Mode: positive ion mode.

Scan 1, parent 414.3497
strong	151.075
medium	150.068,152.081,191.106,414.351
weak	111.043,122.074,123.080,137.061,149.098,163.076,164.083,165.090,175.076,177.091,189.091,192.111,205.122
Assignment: Formula candidates: C24H49NO2P+ (score 0.16, explains 65%). tR 10.5 min.

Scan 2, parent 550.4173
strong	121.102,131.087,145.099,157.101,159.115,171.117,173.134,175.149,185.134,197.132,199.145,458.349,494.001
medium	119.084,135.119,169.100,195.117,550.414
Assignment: Small ions: 171.117 C13H15+, 157.101 C12H13+, 121.102 C9H13+. tR 10.7 min.

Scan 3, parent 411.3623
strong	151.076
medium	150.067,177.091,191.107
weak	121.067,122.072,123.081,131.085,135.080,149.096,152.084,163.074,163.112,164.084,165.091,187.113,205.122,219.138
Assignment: Tentative composition C29H47O+. This ion alone may not settle the call. Some main peaks are unassigned, so the spectrum may be mixed. tR 10.9 min.

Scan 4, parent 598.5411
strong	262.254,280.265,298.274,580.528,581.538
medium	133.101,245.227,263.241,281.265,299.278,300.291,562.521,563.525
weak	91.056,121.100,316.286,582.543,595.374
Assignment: The ion is C36H72NO5+. (p = 1.00). tR 10.9 min.
Peak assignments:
- 121.100 = C9H13+
- 133.101 = C10H13+
- 245.227 = C18H29+
- 262.254 = C18H32N+
- 280.265 = C18H34NO+
- 298.274 = C18H36NO2+
- 300.291 = C18H38NO2+
- 316.286 = C18H38NO3+
- 562.521 = C36H68NO3+ loss of 2 H2O

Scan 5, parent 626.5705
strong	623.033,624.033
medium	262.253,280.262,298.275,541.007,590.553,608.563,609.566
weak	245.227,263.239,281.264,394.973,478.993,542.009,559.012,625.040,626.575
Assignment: Tentative composition C38H76NO5+. Some main peaks are unassigned, so the spectrum may be mixed. tR 11.5 min.

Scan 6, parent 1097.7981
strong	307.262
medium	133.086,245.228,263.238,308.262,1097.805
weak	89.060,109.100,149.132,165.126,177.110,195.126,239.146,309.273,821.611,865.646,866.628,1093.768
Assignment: Small ions: 149.132 C11H17+, 89.060 C4H9O2+. tR 11.5 min.

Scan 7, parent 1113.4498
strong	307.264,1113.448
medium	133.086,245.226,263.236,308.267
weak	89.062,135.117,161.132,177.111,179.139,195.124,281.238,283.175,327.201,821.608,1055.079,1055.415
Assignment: Small ions: 161.132 C12H17+, 135.117 C10H15+, 133.086 C6H13O3+. Commonly read as 133.086 (polyethylene glycol unit), though other structures fit. tR 11.8 min.

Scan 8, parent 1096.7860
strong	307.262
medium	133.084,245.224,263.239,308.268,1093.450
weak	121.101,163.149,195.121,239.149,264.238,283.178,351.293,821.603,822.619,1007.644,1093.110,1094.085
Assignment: Small ions: 163.149 C12H19+, 121.101 C9H13+. tR 12.8 min.

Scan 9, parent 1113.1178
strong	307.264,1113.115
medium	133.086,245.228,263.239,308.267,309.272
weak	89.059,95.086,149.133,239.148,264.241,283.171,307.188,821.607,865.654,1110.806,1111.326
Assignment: Small ions: 149.133 C11H17+, 133.086 C6H13O3+, 95.086 C7H11+, 89.059 C4H9O2+. tR 12.9 min.

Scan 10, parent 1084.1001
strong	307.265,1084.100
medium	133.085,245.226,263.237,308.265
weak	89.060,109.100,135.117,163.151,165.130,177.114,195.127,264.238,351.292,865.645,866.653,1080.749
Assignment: Small ions: 135.117 C10H15+, 89.060 C4H9O2+. tR 13.0 min.

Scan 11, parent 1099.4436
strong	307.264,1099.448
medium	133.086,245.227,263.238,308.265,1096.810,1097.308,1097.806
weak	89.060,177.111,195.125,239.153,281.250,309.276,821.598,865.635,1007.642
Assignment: Small ions: 133.086 C6H13O3+, 89.060 C4H9O2+. tR 13.0 min.

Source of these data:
Source given for the study: food metagenome
Mass spectrometer: maXis
Method: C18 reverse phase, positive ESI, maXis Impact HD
Extract: ethanol-water
Material: food
Study: GFOP - Food - Plate1-26;28
Accession: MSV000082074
